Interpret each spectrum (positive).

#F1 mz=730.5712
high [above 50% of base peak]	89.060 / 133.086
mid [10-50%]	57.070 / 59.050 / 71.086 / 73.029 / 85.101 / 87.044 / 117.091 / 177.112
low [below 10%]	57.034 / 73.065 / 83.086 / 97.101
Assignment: Ion formula probably C37H80NO12+. Confidence 0.58. RT = 5.3 min.
Fragment ions: 57.034 C3H5O+; 57.070 C4H9+; 59.050 C3H7O+; 71.086 C5H11+; 73.029 C3H5O2+; 73.065 C4H9O+; 83.086 C6H11+; 85.101 C6H13+; 87.044 C4H7O2+; 89.060 C4H9O2+; 97.101 C7H13+; 117.091 C6H13O2+; 133.086 C6H13O3+; 177.112 C8H17O4+
Possible structures for C37H76O12 [M+NH4]+ (probability): CCCCCCCCCCCCCCCOCCOCCOCCOCCOCCOCCOCCOCCOCCOCCOCCO: 0.50; other: 0.50

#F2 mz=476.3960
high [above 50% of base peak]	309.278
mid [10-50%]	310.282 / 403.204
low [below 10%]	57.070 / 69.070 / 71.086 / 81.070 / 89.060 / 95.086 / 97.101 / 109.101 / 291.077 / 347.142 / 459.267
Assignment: Ion formula C26H54NO6+; adduct and structure open. Some main peaks are unassigned, so the spectrum may be mixed. RT = 5.4 min

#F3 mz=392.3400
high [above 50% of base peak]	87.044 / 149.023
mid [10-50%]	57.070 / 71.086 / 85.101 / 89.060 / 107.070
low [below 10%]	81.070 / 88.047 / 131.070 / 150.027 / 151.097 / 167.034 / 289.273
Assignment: [M+NH4]+ of C21H42O5; a weak lead is 2-[2-(2-tridecoxyethoxy)ethoxy]ethyl acetate, CCCCCCCCCCCCCOCCOCCOCCOC(C)=O or something close to it. Confidence 0.60. RT = 5.2 min.
Fragment ions: 57.070 C4H9+; 71.086 C5H11+; 81.070 C6H9+; 85.101 C6H13+; 87.044 C4H7O2+; 107.070 C4H11O3+; 131.070 C6H11O3+; 151.097 C6H15O4+; 289.273 C17H37O3+
Possible structures for C21H42O5 [M+NH4]+ (probability): 2-[2-(2-tridecoxyethoxy)ethoxy]ethyl acetate, CCCCCCCCCCCCCOCCOCCOCCOC(C)=O: 0.60; other: 0.40

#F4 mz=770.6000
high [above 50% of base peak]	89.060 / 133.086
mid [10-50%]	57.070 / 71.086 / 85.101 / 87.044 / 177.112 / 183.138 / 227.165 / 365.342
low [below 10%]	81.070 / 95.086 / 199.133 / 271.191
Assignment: C40H84NO12+; most likely C40H80O12 as [M+NH4]+. No structure assigned. A better scan would help confirm this. Confidence 0.77. RT = 5.4 min.
Fragment ions: 57.070 C4H9+; 71.086 C5H11+; 81.070 C6H9+; 85.101 C6H13+; 87.044 C4H7O2+; 89.060 C4H9O2+; 95.086 C7H11+; 133.086 C6H13O3+; 177.112 C8H17O4+; 183.138 C11H19O2+; 199.133 C11H19O3+; 227.165 C13H23O3+; 271.191 C15H27O4+; 365.342 C24H45O2+
Possible structures for C40H80O12 [M+NH4]+ (probability): CCCCCCCCC=CCCCCCCCCOCCOCCOCCOCCOCCOCCOCCOCCOCCOCCOCCO (in silico): 0.15; other: 0.85

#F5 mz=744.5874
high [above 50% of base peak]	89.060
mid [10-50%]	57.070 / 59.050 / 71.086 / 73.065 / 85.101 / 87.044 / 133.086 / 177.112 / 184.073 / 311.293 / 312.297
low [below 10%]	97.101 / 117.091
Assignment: [M+NH4]+ of C38H78O12; a weak lead is CCCCCCCCCCCCCCCCOCCOCCOCCOCCOCCOCCOCCOCCOCCOCCOCCO or something close to it. Confidence 0.63. RT = 5.4 min.
Fragment ions: 57.070 C4H9+; 59.050 C3H7O+; 71.086 C5H11+; 73.065 C4H9O+; 85.101 C6H13+; 87.044 C4H7O2+; 89.060 C4H9O2+; 97.101 C7H13+; 117.091 C6H13O2+; 133.086 C6H13O3+; 177.112 C8H17O4+; 184.073 C9H12O4+•; 311.293 C20H39O2+
Possible structures for C38H78O12 [M+NH4]+ (probability): CCCCCCCCCCCCCCCCOCCOCCOCCOCCOCCOCCOCCOCCOCCOCCOCCO: 0.63; other: 0.37

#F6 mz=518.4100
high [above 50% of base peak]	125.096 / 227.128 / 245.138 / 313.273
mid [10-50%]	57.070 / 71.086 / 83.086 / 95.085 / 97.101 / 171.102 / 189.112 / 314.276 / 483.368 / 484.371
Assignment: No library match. Formula: undetermined. Low-mass fragments fit 97.101 C7H13+, 95.085 C7H11+, 83.086 C6H11+, 71.086 C5H11+, 57.070 C4H9+. RT = 5.3 min

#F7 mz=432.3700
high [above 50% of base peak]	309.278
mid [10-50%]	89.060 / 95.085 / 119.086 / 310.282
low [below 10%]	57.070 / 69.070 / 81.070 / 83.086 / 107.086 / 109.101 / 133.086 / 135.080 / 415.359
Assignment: Ion formula C24H50NO5+; adduct and structure open. Some main peaks are unassigned, so the spectrum may be mixed. RT = 5.4 min

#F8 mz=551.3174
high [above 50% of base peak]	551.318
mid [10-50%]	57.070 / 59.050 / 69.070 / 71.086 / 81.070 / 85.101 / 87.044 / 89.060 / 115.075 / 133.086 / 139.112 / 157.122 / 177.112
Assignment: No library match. Formula candidates: C25H47N2O11+ (score 0.21, explains 100%). Low-mass fragments fit 89.060 C4H9O2+, 87.044 C4H7O2+, 85.101 C6H13+, 81.070 C6H9+, 71.086 C5H11+, 69.070 C5H9+, 59.050 C3H7O+, 57.070 C4H9+. Often a marker: 89.060 (polyethylene glycol unit); isomers are possible. RT = 5.3 min

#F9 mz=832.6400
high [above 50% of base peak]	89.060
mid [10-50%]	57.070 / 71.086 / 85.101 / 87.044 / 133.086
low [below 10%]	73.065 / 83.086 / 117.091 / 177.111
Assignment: C42H90NO14+; most likely C42H86O14 as [M+NH4]+. No structure assigned. Confidence 0.86. RT = 5.4 min.
Fragment ions: 57.070 C4H9+; 71.086 C5H11+; 73.065 C4H9O+; 83.086 C6H11+; 85.101 C6H13+; 87.044 C4H7O2+; 89.060 C4H9O2+; 117.091 C6H13O2+; 133.086 C6H13O3+; 177.111 C8H17O4+
Possible structures for C42H86O14 [M+NH4]+ (probability): CCCCCCCCCCCCCCCCOCCOCCOCCOCCOCCOCCOCCOCCOCCOCCOCCOCCOCCO: 0.46; other: 0.54

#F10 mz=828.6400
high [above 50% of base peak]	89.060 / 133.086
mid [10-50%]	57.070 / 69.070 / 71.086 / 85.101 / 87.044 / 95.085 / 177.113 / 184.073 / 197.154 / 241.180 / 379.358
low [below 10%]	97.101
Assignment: C43H90NO13+; most likely C43H86O13 as [M+NH4]+. No structure assigned. Confidence 0.80. RT = 5.5 min.
Fragment ions: 57.070 C4H9+; 69.070 C5H9+; 71.086 C5H11+; 85.101 C6H13+; 87.044 C4H7O2+; 89.060 C4H9O2+; 95.085 C7H11+; 97.101 C7H13+; 133.086 C6H13O3+; 177.113 C8H17O4+; 184.073 C9H12O4+•; 197.154 C12H21O2+; 241.180 C14H25O3+; 379.358 C25H47O2+

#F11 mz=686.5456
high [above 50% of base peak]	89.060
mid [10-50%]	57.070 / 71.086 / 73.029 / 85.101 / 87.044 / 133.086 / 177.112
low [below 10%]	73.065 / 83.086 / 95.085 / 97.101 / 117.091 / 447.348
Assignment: [M+NH4]+ of C35H72O11; a weak lead is CCCCCCCCCCCCCCCOCCOCCOCCOCCOCCOCCOCCOCCOCCOCCO or something close to it. Likely class: Organooxygen compounds. Confidence 0.52. RT = 5.3 min.
Fragment ions: 57.070 C4H9+; 71.086 C5H11+; 73.029 C3H5O2+; 73.065 C4H9O+; 83.086 C6H11+; 85.101 C6H13+; 87.044 C4H7O2+; 89.060 C4H9O2+; 95.085 C7H11+; 97.101 C7H13+; 117.091 C6H13O2+; 133.086 C6H13O3+; 177.112 C8H17O4+
Possible structures for C35H72O11 [M+NH4]+ (probability): CCCCCCCCCCCCCCCOCCOCCOCCOCCOCCOCCOCCOCCOCCOCCO: 0.40; other: 0.60

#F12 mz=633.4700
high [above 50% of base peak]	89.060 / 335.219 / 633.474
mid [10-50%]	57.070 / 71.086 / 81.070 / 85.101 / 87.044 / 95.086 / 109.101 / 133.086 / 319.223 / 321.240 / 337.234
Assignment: C36H66NaO7+; most likely C36H66O7 as [M+Na]+. No structure assigned. Confidence 0.88. RT = 5.3 min.
Fragment ions: 57.070 C4H9+; 71.086 C5H11+; 81.070 C6H9+; 85.101 C6H13+; 87.044 C4H7O2+; 95.086 C7H11+; 109.101 C8H13+; 319.223 C18H32NaO3+; 321.240 C18H34NaO3+; 335.219 C18H32NaO4+; 337.234 C18H34NaO4+; 633.474 C36H66NaO7+ precursor

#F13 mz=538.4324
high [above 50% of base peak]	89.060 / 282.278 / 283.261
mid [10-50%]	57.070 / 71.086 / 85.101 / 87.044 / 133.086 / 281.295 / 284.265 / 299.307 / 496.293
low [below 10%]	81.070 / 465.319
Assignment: Ion formula probably C28H60NO8+. Confidence 0.62. RT = 5.3 min.
Fragment ions: 57.070 C4H9+; 71.086 C5H11+; 81.070 C6H9+; 85.101 C6H13+; 87.044 C4H7O2+; 282.278 C18H36NO+

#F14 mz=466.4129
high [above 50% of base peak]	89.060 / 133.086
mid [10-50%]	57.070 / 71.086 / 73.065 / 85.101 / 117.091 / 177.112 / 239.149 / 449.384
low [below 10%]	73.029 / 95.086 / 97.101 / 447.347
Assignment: [M+NH4]+ of C25H52O6; a weak lead is CCCCCCCCCCCCCCCOCCOCCOCCOCCOCCO or something close to it. Likely class: Organooxygen compounds. Confidence 0.54. RT = 5.4 min.
Fragment ions: 57.070 C4H9+; 71.086 C5H11+; 73.029 C3H5O2+; 73.065 C4H9O+; 85.101 C6H13+; 95.086 C7H11+; 97.101 C7H13+; 117.091 C6H13O2+; 239.149 C10H23O6+; 449.384 C25H53O6+
Possible structures for C25H52O6 [M+NH4]+ (probability): CCCCCCCCCCCCCCCOCCOCCOCCOCCOCCO: 0.54; other: 0.46

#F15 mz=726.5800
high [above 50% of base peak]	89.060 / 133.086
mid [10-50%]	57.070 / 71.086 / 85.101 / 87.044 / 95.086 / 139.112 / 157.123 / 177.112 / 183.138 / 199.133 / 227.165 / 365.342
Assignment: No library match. Formula: undetermined. Low-mass fragments fit 95.086 C7H11+, 89.060 C4H9O2+, 87.044 C4H7O2+, 85.101 C6H13+, 71.086 C5H11+, 57.070 C4H9+. Often a marker: 89.060 (polyethylene glycol unit); isomers are possible. RT = 5.4 min

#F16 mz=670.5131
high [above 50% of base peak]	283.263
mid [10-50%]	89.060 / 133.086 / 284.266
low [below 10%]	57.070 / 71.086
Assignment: [M+NH4]+ of C34H68O11; probably CCCCCCCCCCCCCCCC(=O)OCCOCCOCCOCCOCCOCCOCCOCCOCCO or a near isomer. Likely class: Fatty Acyls. Confidence 0.74. RT = 5.2 min.
Fragment ions: 57.070 C4H9+; 71.086 C5H11+; 89.060 C4H9O2+; 133.086 C6H13O3+; 283.263 C18H35O2+
Possible structures for C34H68O11 [M+NH4]+ (probability): CCCCCCCCCCCCCCCC(=O)OCCOCCOCCOCCOCCOCCOCCOCCOCCO: 0.74; other: 0.26

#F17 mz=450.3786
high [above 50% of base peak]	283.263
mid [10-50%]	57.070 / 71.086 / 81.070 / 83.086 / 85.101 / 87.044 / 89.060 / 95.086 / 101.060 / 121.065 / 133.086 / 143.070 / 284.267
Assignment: C24H52NO6+; most likely C24H48O6 as [M+NH4]+. No structure assigned. A better scan would help confirm this. Confidence 0.78. RT = 5.3 min.
Fragment ions: 57.070 C4H9+; 71.086 C5H11+; 81.070 C6H9+; 83.086 C6H11+; 85.101 C6H13+; 87.044 C4H7O2+; 95.086 C7H11+; 101.060 C5H9O2+; 121.065 C8H9O+; 143.070 C7H11O3+
Possible structures for C24H48O6 [M+NH4]+ (probability): CCCCCCCCCCCCCCCOCCOCCOCCOCCOC=O (in silico): 0.15; other: 0.85

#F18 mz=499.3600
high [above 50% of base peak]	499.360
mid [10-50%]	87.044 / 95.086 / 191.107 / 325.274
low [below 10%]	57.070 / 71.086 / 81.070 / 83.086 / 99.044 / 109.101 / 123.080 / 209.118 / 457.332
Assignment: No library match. Formula candidates: C28H51O7+ (score 0.13, explains 92%). Low-mass fragments fit 109.101 C8H13+, 95.086 C7H11+, 87.044 C4H7O2+, 83.086 C6H11+, 81.070 C6H9+, 71.086 C5H11+, 57.070 C4H9+. RT = 5.3 min

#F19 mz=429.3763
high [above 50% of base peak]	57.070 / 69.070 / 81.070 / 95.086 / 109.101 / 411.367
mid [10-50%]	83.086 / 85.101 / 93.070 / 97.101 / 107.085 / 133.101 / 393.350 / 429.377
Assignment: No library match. Formula candidates: C26H53O2S+ (score 0.63, explains 95%). Top candidate: [M+H]+ of C26H52O2S. Under C26H53O2S+: peaks explained: 411.367 C26H51OS+, 133.101 C10H13+, 109.101 C8H13+, 107.085 C8H11+, 97.101 C7H13+, 95.086 C7H11+, 93.070 C7H9+, 85.101 C6H13+, 83.086 C6H11+, 81.070 C6H9+, 69.070 C5H9+, 57.070 C4H9+. Mass differences fit H2O to 411.367. RT = 5.2 min

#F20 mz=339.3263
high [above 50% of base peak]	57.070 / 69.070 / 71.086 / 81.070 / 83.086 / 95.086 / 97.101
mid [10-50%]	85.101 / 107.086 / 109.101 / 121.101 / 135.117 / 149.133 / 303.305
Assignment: [M+H-H2O]+ of C22H44O3; a weak lead is 8-hydroxydocosanoic acid, CCCCCCCCCCCCCCC(O)CCCCCCC(=O)O or something close to it. Confidence 0.51. RT = 5.3 min.
Fragment ions: 57.070 C4H9+; 69.070 C5H9+; 71.086 C5H11+; 81.070 C6H9+; 83.086 C6H11+; 85.101 C6H13+; 95.086 C7H11+; 97.101 C7H13+; 107.086 C8H11+; 109.101 C8H13+; 121.101 C9H13+; 135.117 C10H15+; 149.133 C11H17+; 303.305 C22H39+

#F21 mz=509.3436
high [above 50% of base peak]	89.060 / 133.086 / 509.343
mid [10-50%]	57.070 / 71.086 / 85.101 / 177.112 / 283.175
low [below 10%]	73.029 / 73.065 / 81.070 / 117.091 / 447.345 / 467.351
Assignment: Ion formula probably C27H50NaO7+. RT = 5.3 min.
Fragment ions: 57.070 C4H9+; 71.086 C5H11+; 73.029 C3H5O2+; 73.065 C4H9O+; 81.070 C6H9+; 85.101 C6H13+; 117.091 C6H13O2+; 283.175 C12H27O7+; 447.345 C26H48NaO4+; 509.343 C27H50NaO7+ precursor

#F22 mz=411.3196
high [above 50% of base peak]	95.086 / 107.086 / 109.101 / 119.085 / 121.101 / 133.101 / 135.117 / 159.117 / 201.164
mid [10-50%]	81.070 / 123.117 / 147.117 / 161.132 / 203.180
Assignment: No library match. Formula candidates: C23H43N2O4+ (score 0.23, explains 96%). Low-mass fragments fit 161.132 C12H17+, 159.117 C12H15+, 147.117 C11H15+, 135.117 C10H15+, 133.101 C10H13+, 123.117 C9H15+, 121.101 C9H13+, 119.085 C9H11+, 109.101 C8H13+, 107.086 C8H11+, 95.086 C7H11+, 81.070 C6H9+. RT = 5.3 min

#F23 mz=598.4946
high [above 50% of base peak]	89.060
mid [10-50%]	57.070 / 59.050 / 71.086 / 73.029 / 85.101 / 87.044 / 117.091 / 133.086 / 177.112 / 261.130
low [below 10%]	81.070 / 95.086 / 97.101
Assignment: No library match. Formula: undetermined. Low-mass fragments fit 97.101 C7H13+, 95.086 C7H11+, 89.060 C4H9O2+, 87.044 C4H7O2+, 85.101 C6H13+, 81.070 C6H9+, 73.029 C3H5O2+, 71.086 C5H11+, 59.050 C3H7O+, 57.070 C4H9+. Often a marker: 89.060 (polyethylene glycol unit); isomers are possible. RT = 5.3 min

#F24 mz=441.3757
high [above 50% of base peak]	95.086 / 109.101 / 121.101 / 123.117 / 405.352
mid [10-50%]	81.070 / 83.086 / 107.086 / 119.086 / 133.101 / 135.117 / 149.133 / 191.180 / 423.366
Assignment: Ion formula probably C30H49O2+. A better scan would help confirm this. Confidence 0.65. RT = 5.3 min.
Fragment ions: 81.070 C6H9+; 83.086 C6H11+; 95.086 C7H11+; 107.086 C8H11+; 109.101 C8H13+; 119.086 C9H11+; 121.101 C9H13+; 123.117 C9H15+; 133.101 C10H13+; 135.117 C10H15+; 149.133 C11H17+; 191.180 C14H23+; 405.352 C30H45+

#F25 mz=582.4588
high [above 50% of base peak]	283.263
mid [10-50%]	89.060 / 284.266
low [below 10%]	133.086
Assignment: [M+NH4]+ of C30H60O9; probably CCCCCCCCCCCCCCCC(=O)OCCOCCOCCOCCOCCOCCOCCO or a near isomer. Confidence 0.71. RT = 5.3 min.
Fragment ions: 89.060 C4H9O2+; 133.086 C6H13O3+; 283.263 C18H35O2+
Possible structures for C30H60O9 [M+NH4]+ (probability): CCCCCCCCCCCCCCCC(=O)OCCOCCOCCOCCOCCOCCOCCO: 0.71; other: 0.29

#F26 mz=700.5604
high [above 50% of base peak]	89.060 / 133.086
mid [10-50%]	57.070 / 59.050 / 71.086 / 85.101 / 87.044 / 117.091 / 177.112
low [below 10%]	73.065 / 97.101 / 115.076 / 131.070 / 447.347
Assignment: Ion formula probably C36H78NO11+. Likely class: Organooxygen compounds. Confidence 0.77. RT = 5.5 min.
Fragment ions: 57.070 C4H9+; 59.050 C3H7O+; 71.086 C5H11+; 73.065 C4H9O+; 85.101 C6H13+; 87.044 C4H7O2+; 89.060 C4H9O2+; 97.101 C7H13+; 115.076 C6H11O2+; 117.091 C6H13O2+; 131.070 C6H11O3+; 133.086 C6H13O3+; 177.112 C8H17O4+
Possible structures for C36H74O11 [M+NH4]+ (probability): CCCCCCCCCCCCCCCCOCCOCCOCCOCCOCCOCCOCCOCCOCCOCCO: 0.04; CCCCCCCCCCCCOCC(C)OCC(C)OCC(C)OCC(C)OCCOCCOCCOCCOCCOCCO: 0.04; CCCCCCCCCCCCCCOCC(C)OCC(C)OCCOCCOCCOCCOCCOCCOCCOCCO (in silico): 0.03; other: 0.89

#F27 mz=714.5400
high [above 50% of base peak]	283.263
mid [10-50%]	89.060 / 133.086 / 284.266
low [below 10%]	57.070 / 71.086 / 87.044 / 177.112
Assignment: [M+NH4]+ of C36H72O12; probably CCCCCCCCCCCCCCCC(=O)OCCOCCOCCOCCOCCOCCOCCOCCOCCOCCO or a near isomer. Likely class: Fatty Acyls. Confidence 0.72. RT = 5.2 min.
Fragment ions: 57.070 C4H9+; 71.086 C5H11+; 87.044 C4H7O2+; 89.060 C4H9O2+; 133.086 C6H13O3+; 177.112 C8H17O4+; 283.263 C18H35O2+
Possible structures for C36H72O12 [M+NH4]+ (probability): CCCCCCCCCCCCCCCC(=O)OCCOCCOCCOCCOCCOCCOCCOCCOCCOCCO: 0.72; other: 0.28

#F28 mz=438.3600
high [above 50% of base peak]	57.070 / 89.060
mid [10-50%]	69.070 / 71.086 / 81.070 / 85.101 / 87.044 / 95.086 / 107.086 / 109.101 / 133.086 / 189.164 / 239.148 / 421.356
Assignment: Ion formula C26H48NO4+; adduct and structure open. A better scan would help confirm this. Confidence 0.91. RT = 5.2 min.
Fragment ions: 57.070 C4H9+; 69.070 C5H9+; 71.086 C5H11+; 81.070 C6H9+; 85.101 C6H13+; 87.044 C4H7O2+; 95.086 C7H11+; 107.086 C8H11+; 109.101 C8H13+; 189.164 C14H21+; 421.356 C26H47NO3+•

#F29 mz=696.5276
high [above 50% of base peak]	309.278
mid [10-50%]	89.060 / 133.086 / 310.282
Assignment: [M+NH4]+ of C36H70O11; a weak lead is CCCCCCCCC=CCCCCCCCC(=O)OCCOCCOCCOCCOCCOCCOCCOCCOCCO or something close to it. Likely class: Fatty Acyls. Confidence 0.65. RT = 5.3 min.
Fragment ions: 89.060 C4H9O2+; 133.086 C6H13O3+; 309.278 C20H37O2+
Possible structures for C36H70O11 [M+NH4]+ (probability): CCCCCCCCC=CCCCCCCCC(=O)OCCOCCOCCOCCOCCOCCOCCOCCOCCO: 0.65; other: 0.35

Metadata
Sample origin: Homo sapiens
Instrument: Q Exactive
Extract: ethanol-water (9:1)
Material: oral cavity swab
Time: day 7
Method: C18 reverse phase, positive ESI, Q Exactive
